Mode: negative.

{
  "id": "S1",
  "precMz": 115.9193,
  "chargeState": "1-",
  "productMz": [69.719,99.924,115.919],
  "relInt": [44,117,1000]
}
Likely inorganic or metal-containing ion. This scan alone may not settle the call. Confidence 0.78. RT 4.8 min. CE 21.5.

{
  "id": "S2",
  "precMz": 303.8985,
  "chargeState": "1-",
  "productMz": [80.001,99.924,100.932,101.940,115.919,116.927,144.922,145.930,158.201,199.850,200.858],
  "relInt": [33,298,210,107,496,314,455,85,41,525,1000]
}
Likely inorganic or metal-containing ion. Confidence 0.80. RT 4.8 min. CE 21.5.

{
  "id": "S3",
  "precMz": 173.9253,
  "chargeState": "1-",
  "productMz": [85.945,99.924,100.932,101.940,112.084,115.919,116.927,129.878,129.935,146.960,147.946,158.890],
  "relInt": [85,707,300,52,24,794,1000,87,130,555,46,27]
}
Likely inorganic or metal-containing ion. Confidence 0.80. RT 4.8 min. CE 21.5.

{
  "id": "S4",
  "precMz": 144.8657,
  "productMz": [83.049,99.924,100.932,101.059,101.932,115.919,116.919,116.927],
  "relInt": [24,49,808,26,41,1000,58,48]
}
Likely inorganic or metal-containing ion. Confidence 0.80. The spectrum may be mixed. RT 4.8 min. CE 21.5.

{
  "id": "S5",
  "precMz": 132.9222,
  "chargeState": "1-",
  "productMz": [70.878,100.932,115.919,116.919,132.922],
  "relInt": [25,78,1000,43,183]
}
Likely inorganic or metal-containing ion. This scan alone may not settle the call. Confidence 0.77. RT 4.8 min. CE 21.5.

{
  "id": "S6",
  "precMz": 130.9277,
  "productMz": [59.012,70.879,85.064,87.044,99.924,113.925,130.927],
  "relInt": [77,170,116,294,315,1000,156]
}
Likely inorganic or metal-containing ion. Confidence 0.80. RT 4.9 min. CE 21.5.

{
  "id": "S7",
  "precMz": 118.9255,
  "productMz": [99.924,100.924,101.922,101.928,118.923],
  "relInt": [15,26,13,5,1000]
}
Likely inorganic or metal-containing ion. Confidence 0.80. RT 4.9 min. CE 21.5.

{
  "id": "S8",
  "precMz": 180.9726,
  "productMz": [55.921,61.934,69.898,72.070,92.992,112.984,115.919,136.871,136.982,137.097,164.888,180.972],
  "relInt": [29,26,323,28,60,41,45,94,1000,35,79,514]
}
Likely inorganic or metal-containing ion. Confidence 0.80. RT 4.9 min. CE 21.5.

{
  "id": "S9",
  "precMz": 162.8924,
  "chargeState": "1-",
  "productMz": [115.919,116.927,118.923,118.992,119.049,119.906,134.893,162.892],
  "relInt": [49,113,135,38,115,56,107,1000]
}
Likely inorganic or metal-containing ion. Confidence 0.80. RT 4.9 min. CE 21.5.

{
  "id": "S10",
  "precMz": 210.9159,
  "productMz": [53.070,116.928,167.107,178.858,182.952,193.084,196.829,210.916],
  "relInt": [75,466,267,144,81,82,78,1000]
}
Likely inorganic or metal-containing ion. This scan alone may not settle the call. Confidence 0.78. RT 4.9 min. CE 21.5.

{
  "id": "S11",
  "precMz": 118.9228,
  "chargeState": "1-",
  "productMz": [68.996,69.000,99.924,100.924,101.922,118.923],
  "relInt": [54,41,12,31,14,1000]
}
Likely inorganic or metal-containing ion. This scan alone may not settle the call. Confidence 0.78. RT 4.9 min. CE 21.5.

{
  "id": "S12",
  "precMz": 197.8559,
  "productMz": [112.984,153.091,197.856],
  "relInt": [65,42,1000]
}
Likely inorganic or metal-containing ion. This scan alone may not settle the call. Confidence 0.78. RT 4.9 min. CE 21.5.

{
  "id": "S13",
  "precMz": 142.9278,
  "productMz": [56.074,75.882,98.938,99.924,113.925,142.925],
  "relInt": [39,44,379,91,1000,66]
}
Likely inorganic or metal-containing ion. Confidence 0.80. RT 4.9 min. CE 21.5.

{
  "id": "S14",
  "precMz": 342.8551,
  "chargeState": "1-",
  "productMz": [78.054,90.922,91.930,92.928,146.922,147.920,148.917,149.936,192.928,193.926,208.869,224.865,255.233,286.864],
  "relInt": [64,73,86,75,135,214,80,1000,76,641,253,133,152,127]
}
Likely inorganic or metal-containing ion. Confidence 0.80. RT 4.9 min. CE 21.5.

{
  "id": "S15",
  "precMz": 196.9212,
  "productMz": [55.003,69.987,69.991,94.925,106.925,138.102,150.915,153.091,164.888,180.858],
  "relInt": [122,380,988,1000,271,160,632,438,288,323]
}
Likely inorganic or metal-containing ion. Confidence 0.80. RT 5.0 min. CE 21.5.

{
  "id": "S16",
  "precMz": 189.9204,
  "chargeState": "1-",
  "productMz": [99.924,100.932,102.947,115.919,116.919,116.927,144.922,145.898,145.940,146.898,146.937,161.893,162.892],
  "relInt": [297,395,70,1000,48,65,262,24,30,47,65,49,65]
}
Likely inorganic or metal-containing ion. Confidence 0.80. RT 5.0 min. CE 21.5.

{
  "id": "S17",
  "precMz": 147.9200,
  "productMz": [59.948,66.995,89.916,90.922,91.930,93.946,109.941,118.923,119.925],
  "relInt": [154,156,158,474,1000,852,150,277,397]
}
Likely inorganic or metal-containing ion. Confidence 0.80. RT 5.0 min. CE 21.5.

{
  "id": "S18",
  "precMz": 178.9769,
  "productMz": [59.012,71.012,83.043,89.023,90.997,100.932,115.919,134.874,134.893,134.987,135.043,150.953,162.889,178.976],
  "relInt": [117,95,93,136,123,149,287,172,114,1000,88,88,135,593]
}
Likely inorganic or metal-containing ion. Confidence 0.80. RT 5.0 min. CE 21.5.

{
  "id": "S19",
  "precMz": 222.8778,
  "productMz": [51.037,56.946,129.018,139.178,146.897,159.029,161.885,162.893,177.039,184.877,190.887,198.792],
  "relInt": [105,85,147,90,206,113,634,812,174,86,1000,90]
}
Likely inorganic or metal-containing ion. Confidence 0.80. RT 5.0 min. CE 21.5.

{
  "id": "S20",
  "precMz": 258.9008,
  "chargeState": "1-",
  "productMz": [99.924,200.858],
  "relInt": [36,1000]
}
Likely inorganic or metal-containing ion. This scan alone may not settle the call. Confidence 0.78. RT 5.0 min. CE 21.5.

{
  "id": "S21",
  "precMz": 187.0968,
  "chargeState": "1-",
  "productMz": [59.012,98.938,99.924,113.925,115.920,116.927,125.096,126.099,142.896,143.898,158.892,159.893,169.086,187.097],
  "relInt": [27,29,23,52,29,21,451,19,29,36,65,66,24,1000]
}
Likely inorganic or metal-containing ion. This scan alone may not settle the call. Confidence 0.78. RT 5.0 min. CE 21.5.

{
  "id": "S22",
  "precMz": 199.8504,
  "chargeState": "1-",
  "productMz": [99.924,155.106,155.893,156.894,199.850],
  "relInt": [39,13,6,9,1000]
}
Likely inorganic or metal-containing ion. Confidence 0.80. RT 5.0 min. CE 21.5.

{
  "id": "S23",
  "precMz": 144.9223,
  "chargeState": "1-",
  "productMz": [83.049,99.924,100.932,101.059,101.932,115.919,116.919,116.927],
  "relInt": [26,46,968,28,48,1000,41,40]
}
Likely inorganic or metal-containing ion. Confidence 0.80. RT 5.0 min. CE 21.5.

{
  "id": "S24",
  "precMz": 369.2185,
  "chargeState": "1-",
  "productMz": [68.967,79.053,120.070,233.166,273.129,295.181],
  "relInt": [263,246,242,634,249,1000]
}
Tentative composition C22H29N2O3-. This scan alone may not settle the call. Confidence 0.69. RT 5.0 min. CE 21.5.
Assigned peaks: 295.181 C19H23N2O- loss of C3H6O2 | 273.129 C20H17O- loss of C2H12N2O2 | 233.166 C14H21N2O- | 120.070 C7H8N2-•

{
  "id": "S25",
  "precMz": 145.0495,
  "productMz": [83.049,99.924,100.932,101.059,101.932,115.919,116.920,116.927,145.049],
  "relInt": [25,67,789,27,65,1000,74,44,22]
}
Likely inorganic or metal-containing ion. Confidence 0.80. The spectrum may be mixed. RT 5.0 min. CE 21.5.

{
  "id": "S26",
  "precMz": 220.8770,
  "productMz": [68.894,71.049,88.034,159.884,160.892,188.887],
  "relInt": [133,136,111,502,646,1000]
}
Likely inorganic or metal-containing ion. Confidence 0.80. The spectrum may be mixed. RT 5.0 min. CE 21.5.

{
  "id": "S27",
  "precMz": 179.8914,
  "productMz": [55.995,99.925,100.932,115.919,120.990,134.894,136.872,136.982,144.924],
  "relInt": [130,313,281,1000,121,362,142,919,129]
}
Likely inorganic or metal-containing ion. Confidence 0.80. RT 5.0 min. CE 21.5.

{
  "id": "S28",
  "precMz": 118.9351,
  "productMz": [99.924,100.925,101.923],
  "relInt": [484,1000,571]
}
Likely inorganic or metal-containing ion. This scan alone may not settle the call. Confidence 0.78. The spectrum may be mixed. RT 5.0 min. CE 21.5.

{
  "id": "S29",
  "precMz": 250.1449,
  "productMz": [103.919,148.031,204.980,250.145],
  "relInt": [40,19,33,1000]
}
Likely inorganic or metal-containing ion. This scan alone may not settle the call. Confidence 0.78. RT 5.1 min. CE 21.5.

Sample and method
Source: Solanum lycopersicum
Mass spectrometer: Thermo Q Exactive Plus Orbitrap
Strain: Moneymaker
Treatment: control (no waterlogging)
Extract: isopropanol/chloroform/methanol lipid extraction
Method: C30 reversed phase, negative mode
Material: roots
Sample: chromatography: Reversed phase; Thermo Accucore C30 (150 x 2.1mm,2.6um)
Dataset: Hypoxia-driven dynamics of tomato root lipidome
